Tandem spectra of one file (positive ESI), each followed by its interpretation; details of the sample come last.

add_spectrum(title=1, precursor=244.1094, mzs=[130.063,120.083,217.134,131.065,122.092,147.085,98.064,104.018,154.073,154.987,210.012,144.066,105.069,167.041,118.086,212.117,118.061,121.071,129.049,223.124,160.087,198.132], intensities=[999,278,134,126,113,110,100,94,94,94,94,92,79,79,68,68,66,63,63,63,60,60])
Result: Best ion formula, uncertain: C13H14N3O2+. This scan alone may not settle the call. Much of the strong signal is not assigned to this ion. RT = 108 s

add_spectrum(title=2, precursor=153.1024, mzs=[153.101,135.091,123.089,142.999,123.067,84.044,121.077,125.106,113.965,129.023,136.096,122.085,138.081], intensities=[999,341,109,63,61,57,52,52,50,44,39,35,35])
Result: C8H13N2O+; most likely C8H12N2O as [M+H]+. No structure assigned. Estimated probability 0.89. RT = 109 s.
Structure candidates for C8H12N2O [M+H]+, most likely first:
- 2-(3,6-dimethylpyrazin-2-yl)ethanol, Cc1cnc(C)c(CCO)n1, p=0.30
- 2-(5,6-dimethylpyrazin-2-yl)ethanol, Cc1ncc(CCO)nc1C, p=0.07
- Cc1cnc(CCO)c(C)n1 (in silico), p=0.06
- other, p=0.57

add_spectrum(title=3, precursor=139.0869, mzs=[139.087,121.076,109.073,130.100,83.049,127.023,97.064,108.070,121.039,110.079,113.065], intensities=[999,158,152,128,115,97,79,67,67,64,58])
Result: C7H11N2O+; most likely C7H10N2O as [M+H]+. No structure assigned. RT = 112 s

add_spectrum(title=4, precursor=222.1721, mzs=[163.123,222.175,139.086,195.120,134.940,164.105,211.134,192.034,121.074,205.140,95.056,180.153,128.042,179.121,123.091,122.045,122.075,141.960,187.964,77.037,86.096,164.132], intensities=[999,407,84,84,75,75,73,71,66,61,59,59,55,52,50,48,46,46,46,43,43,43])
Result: C11H20N5+; most likely C11H19N5 as [M+H]+. No structure assigned. This scan alone may not settle the call. Estimated probability 0.93. RT = 114 s

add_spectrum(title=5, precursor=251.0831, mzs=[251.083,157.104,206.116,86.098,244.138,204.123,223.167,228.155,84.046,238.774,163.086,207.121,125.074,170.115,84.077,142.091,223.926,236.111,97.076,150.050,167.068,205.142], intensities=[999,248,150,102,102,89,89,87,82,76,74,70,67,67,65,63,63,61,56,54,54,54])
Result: Composition C10H16N2NaO2S+; not identified further. Another ion of the same compound would help confirm this. RT = 115 s

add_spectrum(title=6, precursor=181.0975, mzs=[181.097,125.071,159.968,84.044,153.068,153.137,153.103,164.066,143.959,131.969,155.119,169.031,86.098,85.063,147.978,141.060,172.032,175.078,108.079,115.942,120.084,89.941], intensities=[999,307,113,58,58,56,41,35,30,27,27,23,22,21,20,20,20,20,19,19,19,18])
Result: Best ion formula, uncertain: C9H13N2O2+. May be an in-source fragment. Estimated probability 0.71. RT = 116 s

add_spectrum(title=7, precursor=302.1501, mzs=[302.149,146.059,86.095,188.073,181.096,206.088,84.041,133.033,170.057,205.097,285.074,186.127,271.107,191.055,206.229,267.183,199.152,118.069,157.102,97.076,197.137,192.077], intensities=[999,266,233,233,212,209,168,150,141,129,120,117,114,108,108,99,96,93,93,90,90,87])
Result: C16H20N3O3+; most likely C16H19N3O3 as [M+H]+. No structure assigned. This scan alone may not settle the call. Estimated probability 0.78. RT = 116 s.
Structure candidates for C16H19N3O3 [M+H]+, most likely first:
- prolyltryptophan, O=C(O)C(Cc1c[nH]c2ccccc12)NC(=O)C1CCCN1, p=0.12
- other, p=0.88

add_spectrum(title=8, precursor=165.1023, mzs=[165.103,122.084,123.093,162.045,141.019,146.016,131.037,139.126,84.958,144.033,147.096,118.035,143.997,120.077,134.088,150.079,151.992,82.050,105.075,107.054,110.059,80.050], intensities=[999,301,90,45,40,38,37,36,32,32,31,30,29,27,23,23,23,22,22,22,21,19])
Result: C9H13N2O+; most likely C9H12N2O as [M+H]+. No structure assigned. Estimated probability 0.84. RT = 119 s.
Structure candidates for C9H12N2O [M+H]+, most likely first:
- 1-(3,5-dimethylpyrazin-2-yl)propan-2-one, CC(=O)Cc1ncc(C)nc1C, p=0.11
- Cc1ncc(CC2CO2)nc1C (in silico), p=0.04
- Cc1cnc(CC2CO2)c(C)n1 (in silico), p=0.03
- other, p=0.82

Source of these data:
Source given for the study: Escherichia coli
Instrument: maXis 4G
Preparation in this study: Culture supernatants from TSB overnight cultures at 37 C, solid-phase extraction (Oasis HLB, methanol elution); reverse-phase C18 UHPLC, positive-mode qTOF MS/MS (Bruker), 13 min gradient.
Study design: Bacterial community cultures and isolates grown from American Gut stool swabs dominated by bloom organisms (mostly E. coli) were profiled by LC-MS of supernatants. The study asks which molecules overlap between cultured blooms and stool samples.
Medium: tryptic soy broth
Material: culture supernatant
Extract: solid-phase extraction, methanol eluate
Study: AMG Bloom Attack
